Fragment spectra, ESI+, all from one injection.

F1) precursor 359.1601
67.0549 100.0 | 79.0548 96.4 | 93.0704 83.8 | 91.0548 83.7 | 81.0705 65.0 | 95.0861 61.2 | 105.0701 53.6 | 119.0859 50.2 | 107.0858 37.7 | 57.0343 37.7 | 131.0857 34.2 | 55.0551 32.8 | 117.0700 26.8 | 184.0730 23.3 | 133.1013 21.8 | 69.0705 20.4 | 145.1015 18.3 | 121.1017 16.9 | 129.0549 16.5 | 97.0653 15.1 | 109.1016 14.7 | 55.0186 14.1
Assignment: Candidate ion formulas, none certain: C19H23N2O5+ (score 0.73, explains 96%). Top candidate: [M+H]+ of C19H22N2O5. Assuming C19H23N2O5+: peaks explained: 145.1015 C11H13+, 133.1013 C10H13+, 131.0857 C10H11+, 129.0549 C6H9O3+, 121.1017 C9H13+, 119.0859 C9H11+, 117.0700 C9H9+, 109.1016 C8H13+, 107.0858 C8H11+, 105.0701 C8H9+, 97.0653 C6H9O+, 95.0861 C7H11+, 93.0704 C7H9+, 91.0548 C7H7+, 81.0705 C6H9+, 79.0548 C6H7+, 69.0705 C5H9+, 67.0549 C5H7+, 57.0343 C3H5O+, 55.0551 C4H7+, 55.0186 C3H3O+. tR 15.2 min.

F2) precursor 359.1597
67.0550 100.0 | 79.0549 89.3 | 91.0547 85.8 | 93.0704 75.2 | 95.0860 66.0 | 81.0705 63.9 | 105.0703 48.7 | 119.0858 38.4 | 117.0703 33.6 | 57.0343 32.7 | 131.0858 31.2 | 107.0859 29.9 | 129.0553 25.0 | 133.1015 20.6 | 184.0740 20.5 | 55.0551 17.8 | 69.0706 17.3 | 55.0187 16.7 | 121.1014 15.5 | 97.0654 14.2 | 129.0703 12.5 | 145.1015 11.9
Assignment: Candidate ion formulas, none certain: C19H23N2O5+ (score 0.66, explains 93%). Top candidate: [M+H]+ of C19H22N2O5. Assuming C19H23N2O5+: assigned ions: 145.1015 C11H13+, 133.1015 C10H13+, 131.0858 C10H11+, 129.0703 C10H9+, 129.0553 C6H9O3+, 121.1014 C9H13+, 119.0858 C9H11+, 117.0703 C9H9+, 107.0859 C8H11+, 105.0703 C8H9+, 97.0654 C6H9O+, 95.0860 C7H11+, 93.0704 C7H9+, 91.0547 C7H7+, 81.0705 C6H9+, 79.0549 C6H7+, 69.0706 C5H9+, 67.0550 C5H7+, 57.0343 C3H5O+, 55.0551 C4H7+, 55.0187 C3H3O+. tR 15.2 min.

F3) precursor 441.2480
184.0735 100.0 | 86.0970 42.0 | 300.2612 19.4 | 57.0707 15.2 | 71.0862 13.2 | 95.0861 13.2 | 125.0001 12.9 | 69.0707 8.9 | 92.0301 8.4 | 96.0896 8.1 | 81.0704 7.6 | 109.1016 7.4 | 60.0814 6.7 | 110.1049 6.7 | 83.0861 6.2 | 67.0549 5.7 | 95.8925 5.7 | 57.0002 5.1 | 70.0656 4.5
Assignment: By mass alone: 109.1016 C8H13+, 95.0861 C7H11+, 86.0970 C5H12N+, 83.0861 C6H11+, 81.0704 C6H9+, 71.0862 C5H11+, 69.0707 C5H9+, 67.0549 C5H7+, 60.0814 C3H10N+. tR 15.2 min.

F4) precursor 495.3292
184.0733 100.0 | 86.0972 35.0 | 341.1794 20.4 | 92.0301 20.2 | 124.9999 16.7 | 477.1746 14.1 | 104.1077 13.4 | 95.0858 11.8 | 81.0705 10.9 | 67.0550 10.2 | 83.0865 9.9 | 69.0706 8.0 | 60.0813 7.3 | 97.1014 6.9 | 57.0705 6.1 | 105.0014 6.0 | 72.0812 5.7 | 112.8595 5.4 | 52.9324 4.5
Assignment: By mass alone: 104.1077 C5H14NO+, 97.1014 C7H13+, 95.0858 C7H11+, 86.0972 C5H12N+, 81.0705 C6H9+, 72.0812 C4H10N+, 69.0706 C5H9+, 67.0550 C5H7+, 60.0813 C3H10N+, 57.0705 C4H9+. tR 15.2 min.

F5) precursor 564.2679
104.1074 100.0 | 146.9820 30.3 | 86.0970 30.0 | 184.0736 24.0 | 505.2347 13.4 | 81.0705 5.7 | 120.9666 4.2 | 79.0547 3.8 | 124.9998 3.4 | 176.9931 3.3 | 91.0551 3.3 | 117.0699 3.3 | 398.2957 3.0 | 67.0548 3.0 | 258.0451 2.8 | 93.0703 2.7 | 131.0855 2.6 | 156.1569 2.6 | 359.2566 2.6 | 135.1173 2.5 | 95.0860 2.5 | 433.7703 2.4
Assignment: By mass alone: 104.1074 C5H14NO+, 86.0970 C5H12N+, 81.0705 C6H9+. tR 15.2 min.

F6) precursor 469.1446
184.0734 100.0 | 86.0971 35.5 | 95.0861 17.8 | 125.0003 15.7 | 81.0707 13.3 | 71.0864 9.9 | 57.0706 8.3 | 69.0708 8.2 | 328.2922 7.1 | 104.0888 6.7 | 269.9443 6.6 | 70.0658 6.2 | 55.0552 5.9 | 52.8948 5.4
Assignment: By mass alone: 95.0861 C7H11+, 86.0971 C5H12N+, 81.0707 C6H9+, 70.0658 C4H8N+, 57.0706 C4H9+. Candidate ion formulas, none certain: C20H25N2O11+ (score 0.36, explains 56%). tR 15.2 min.

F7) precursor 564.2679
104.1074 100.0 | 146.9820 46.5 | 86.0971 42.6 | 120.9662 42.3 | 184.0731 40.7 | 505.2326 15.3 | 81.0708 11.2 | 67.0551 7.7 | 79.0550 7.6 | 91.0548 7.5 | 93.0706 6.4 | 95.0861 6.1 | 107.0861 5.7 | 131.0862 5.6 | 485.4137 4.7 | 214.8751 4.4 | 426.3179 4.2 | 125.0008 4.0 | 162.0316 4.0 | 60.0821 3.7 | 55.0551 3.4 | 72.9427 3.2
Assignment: By mass alone: 131.0862 C10H11+, 107.0861 C8H11+, 104.1074 C5H14NO+, 95.0861 C7H11+, 93.0706 C7H9+, 91.0548 C7H7+, 86.0971 C5H12N+, 79.0550 C6H7+. tR 15.3 min.

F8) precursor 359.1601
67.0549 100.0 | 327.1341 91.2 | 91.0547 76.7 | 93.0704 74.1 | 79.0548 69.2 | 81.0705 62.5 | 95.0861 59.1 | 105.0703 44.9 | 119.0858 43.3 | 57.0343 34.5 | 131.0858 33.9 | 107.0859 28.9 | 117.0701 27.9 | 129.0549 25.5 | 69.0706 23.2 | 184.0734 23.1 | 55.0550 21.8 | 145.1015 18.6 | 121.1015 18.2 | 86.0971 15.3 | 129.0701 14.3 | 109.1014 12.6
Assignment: Neutral losses: CH4O to 327.1341. Candidate ion formulas, none certain: C19H23N2O5+ (score 0.70, explains 92%). Top candidate: [M+H]+ of C19H22N2O5. Assuming C19H23N2O5+: assigned ions: 327.1341 C18H19N2O4+, 145.1015 C11H13+, 131.0858 C10H11+, 129.0701 C10H9+, 129.0549 C6H9O3+, 121.1015 C9H13+, 119.0858 C9H11+, 117.0701 C9H9+, 109.1014 C8H13+, 107.0859 C8H11+, 105.0703 C8H9+, 95.0861 C7H11+, 93.0704 C7H9+, 91.0547 C7H7+, 86.0971 C5H12N+, 81.0705 C6H9+, 79.0548 C6H7+, 69.0706 C5H9+, 67.0549 C5H7+, 57.0343 C3H5O+, 55.0550 C4H7+. tR 15.3 min.

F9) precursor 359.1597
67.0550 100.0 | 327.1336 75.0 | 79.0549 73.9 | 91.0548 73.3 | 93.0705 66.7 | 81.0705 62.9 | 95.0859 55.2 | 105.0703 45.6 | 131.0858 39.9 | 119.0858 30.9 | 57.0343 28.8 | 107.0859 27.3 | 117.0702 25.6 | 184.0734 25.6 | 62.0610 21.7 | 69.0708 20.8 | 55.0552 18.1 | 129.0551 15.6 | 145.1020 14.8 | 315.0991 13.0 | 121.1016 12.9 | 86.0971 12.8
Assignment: Neutral losses: CH4O to 327.1336. Candidate ion formulas, none certain: C19H23N2O5+ (score 0.57, explains 85%). Top candidate: [M+H]+ of C19H22N2O5. Assuming C19H23N2O5+: assigned ions: 327.1336 C18H19N2O4+, 315.0991 C16H15N2O5+, 145.1020 C11H13+, 131.0858 C10H11+, 129.0551 C6H9O3+, 121.1016 C9H13+, 119.0858 C9H11+, 117.0702 C9H9+, 107.0859 C8H11+, 105.0703 C8H9+, 95.0859 C7H11+, 93.0705 C7H9+, 91.0548 C7H7+, 86.0971 C5H12N+, 81.0705 C6H9+, 79.0549 C6H7+, 69.0708 C5H9+, 67.0550 C5H7+, 62.0610 C2H8NO+, 57.0343 C3H5O+, 55.0552 C4H7+. tR 15.3 min.

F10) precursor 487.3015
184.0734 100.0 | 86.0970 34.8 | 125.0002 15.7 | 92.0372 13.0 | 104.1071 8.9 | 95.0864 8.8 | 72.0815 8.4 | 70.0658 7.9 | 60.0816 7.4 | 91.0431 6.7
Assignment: By mass alone: 104.1071 C5H14NO+, 95.0864 C7H11+, 86.0970 C5H12N+, 72.0815 C4H10N+, 70.0658 C4H8N+. tR 15.3 min.

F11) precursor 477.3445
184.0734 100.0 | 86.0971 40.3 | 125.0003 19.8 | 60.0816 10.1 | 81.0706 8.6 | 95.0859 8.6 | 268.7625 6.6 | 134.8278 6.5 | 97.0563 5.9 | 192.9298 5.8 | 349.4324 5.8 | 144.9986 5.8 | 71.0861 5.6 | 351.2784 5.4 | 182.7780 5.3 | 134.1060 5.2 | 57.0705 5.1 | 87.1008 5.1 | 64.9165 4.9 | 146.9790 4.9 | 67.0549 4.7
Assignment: By mass alone: 95.0859 C7H11+, 86.0971 C5H12N+, 81.0706 C6H9+, 71.0861 C5H11+, 57.0705 C4H9+. tR 15.3 min.

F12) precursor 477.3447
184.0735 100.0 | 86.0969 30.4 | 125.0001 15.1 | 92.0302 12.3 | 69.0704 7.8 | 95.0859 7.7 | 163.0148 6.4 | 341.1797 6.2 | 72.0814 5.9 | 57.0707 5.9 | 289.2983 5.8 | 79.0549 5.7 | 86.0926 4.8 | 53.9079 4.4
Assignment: By mass alone: 95.0859 C7H11+, 86.0969 C5H12N+, 79.0549 C6H7+, 72.0814 C4H10N+, 69.0704 C5H9+, 57.0707 C4H9+. tR 15.3 min.

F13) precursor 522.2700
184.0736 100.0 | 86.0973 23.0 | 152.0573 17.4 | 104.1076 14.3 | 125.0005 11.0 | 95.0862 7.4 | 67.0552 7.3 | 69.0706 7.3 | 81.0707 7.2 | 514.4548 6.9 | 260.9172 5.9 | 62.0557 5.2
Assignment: By mass alone: 104.1076 C5H14NO+, 95.0862 C7H11+, 86.0973 C5H12N+, 81.0707 C6H9+, 69.0706 C5H9+. tR 15.3 min.

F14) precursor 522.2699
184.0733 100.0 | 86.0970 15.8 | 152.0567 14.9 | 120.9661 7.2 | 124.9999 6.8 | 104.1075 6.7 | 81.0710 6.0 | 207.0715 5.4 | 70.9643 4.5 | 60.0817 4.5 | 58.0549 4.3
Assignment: By mass alone: 104.1075 C5H14NO+, 86.0970 C5H12N+. tR 15.3 min.

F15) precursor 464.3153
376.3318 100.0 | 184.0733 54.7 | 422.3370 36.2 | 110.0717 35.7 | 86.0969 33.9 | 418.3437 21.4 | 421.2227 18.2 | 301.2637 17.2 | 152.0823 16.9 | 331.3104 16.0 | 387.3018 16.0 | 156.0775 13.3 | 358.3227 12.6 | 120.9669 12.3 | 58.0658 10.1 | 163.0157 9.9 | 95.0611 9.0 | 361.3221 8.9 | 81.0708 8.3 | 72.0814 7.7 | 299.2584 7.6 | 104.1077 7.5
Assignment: By mass alone: 156.0775 C6H10N3O2+, 152.0823 C7H10N3O+, 110.0717 C5H8N3+, 104.1077 C5H14NO+, 95.0611 C5H7N2+, 86.0969 C5H12N+, 72.0814 C4H10N+, 58.0658 C3H8N+. tR 15.4 min.

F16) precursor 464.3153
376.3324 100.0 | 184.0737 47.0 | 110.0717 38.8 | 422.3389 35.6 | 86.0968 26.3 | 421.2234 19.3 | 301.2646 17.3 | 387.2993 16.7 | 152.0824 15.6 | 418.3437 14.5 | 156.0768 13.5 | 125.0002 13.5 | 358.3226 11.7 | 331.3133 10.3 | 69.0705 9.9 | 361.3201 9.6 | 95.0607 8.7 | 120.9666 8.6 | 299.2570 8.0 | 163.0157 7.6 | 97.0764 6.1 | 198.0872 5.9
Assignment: By mass alone: 156.0768 C6H10N3O2+, 152.0824 C7H10N3O+, 110.0717 C5H8N3+, 97.0764 C5H9N2+, 95.0607 C5H7N2+, 86.0968 C5H12N+, 69.0705 C5H9+. tR 15.4 min.

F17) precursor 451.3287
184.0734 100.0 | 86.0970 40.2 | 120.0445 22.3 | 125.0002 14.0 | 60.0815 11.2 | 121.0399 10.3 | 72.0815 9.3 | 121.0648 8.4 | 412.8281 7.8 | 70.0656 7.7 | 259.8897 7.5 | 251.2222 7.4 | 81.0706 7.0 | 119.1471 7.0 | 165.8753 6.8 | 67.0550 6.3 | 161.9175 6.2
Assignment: By mass alone: 121.0648 C8H9O+, 86.0970 C5H12N+, 81.0706 C6H9+, 72.0815 C4H10N+, 70.0656 C4H8N+, 67.0550 C5H7+, 60.0815 C3H10N+. tR 15.4 min.

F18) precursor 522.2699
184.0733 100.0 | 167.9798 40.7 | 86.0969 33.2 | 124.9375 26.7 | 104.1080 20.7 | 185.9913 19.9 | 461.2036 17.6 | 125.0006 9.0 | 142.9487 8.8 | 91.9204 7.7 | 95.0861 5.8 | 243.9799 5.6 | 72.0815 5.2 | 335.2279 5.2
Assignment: By mass alone: 95.0861 C7H11+, 86.0969 C5H12N+, 72.0815 C4H10N+. tR 15.4 min.

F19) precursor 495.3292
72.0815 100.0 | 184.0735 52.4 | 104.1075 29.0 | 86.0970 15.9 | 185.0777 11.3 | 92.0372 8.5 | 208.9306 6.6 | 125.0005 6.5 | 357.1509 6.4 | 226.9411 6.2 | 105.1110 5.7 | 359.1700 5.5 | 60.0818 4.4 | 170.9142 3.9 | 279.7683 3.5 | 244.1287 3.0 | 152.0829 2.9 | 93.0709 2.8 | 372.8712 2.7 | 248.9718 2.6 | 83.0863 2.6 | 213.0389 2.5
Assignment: By mass alone: 104.1075 C5H14NO+, 86.0970 C5H12N+, 72.0815 C4H10N+. tR 15.5 min.

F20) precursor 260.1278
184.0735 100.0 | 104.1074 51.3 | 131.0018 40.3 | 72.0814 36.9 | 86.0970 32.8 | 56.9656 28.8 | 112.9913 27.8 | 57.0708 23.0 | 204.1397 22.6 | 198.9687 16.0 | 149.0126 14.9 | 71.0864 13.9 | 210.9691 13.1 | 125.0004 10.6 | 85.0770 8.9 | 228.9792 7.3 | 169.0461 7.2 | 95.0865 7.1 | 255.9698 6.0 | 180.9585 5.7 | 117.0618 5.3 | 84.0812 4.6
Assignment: By mass alone: 104.1074 C5H14NO+, 86.0970 C5H12N+, 72.0814 C4H10N+. tR 15.5 min.

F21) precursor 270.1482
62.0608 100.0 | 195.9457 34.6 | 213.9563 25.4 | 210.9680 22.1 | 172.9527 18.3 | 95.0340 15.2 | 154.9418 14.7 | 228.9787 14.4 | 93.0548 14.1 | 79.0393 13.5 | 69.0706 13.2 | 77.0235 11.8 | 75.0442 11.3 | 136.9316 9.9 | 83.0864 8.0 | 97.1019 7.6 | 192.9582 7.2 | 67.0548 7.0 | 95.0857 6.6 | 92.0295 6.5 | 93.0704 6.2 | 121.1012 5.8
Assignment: By mass alone: 121.1012 C9H13+, 97.1019 C7H13+, 95.0857 C7H11+, 93.0704 C7H9+, 93.0548 C3H9O3+, 79.0393 C2H7O3+, 77.0235 C2H5O3+, 75.0442 C3H7O2+, 69.0706 C5H9+, 67.0548 C5H7+, 62.0608 C2H8NO+. tR 15.5 min.

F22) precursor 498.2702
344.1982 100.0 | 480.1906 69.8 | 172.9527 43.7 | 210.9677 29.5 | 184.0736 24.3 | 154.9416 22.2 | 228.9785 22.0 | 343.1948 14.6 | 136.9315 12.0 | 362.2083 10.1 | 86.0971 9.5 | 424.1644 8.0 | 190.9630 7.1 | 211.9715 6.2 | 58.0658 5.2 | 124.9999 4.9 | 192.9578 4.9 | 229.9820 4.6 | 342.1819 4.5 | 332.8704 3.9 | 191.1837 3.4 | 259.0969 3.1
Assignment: By mass alone: 86.0971 C5H12N+, 58.0658 C3H8N+. tR 15.5 min.

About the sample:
Source: Caenorhabditis elegans
Mass spectrometer: Q Exactive HF
Genotype: wild type (N2)
Method: MS2 acquisition: prm
Material: worm body (endo-metabolome)
Study: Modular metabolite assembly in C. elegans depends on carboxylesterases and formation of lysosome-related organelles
